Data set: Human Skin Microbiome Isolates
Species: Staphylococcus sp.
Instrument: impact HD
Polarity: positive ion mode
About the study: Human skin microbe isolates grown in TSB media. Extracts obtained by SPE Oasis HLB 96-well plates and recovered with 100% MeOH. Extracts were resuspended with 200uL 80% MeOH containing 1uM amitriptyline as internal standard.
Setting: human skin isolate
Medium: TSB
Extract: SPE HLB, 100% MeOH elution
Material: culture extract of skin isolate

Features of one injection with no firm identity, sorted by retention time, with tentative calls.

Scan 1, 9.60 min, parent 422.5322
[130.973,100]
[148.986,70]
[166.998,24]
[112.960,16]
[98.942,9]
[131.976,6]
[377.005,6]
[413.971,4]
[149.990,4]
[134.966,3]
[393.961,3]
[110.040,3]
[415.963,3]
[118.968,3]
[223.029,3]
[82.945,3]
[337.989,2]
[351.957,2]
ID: Likely inorganic or metal-containing ion.

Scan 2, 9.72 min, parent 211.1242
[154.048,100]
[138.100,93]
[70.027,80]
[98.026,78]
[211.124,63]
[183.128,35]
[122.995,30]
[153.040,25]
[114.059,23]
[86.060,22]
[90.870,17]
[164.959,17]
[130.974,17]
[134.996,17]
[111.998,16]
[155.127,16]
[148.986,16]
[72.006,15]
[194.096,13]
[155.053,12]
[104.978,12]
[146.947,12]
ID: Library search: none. No confident formula. Losses from the precursor: CO to 183.128.

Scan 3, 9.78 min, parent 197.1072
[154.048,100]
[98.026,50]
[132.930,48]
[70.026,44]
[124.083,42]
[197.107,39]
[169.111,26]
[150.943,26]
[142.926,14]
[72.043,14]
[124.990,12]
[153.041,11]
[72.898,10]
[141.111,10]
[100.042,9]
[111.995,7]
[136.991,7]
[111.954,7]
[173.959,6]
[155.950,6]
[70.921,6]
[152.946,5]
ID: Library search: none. No confident formula. Losses from the precursor: CO to 169.111.

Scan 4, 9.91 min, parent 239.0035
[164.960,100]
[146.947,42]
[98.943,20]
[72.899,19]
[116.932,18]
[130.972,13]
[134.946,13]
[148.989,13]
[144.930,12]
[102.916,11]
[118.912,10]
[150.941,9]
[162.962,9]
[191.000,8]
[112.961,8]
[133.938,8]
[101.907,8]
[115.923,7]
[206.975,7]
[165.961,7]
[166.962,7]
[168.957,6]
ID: Likely inorganic or metal-containing ion.
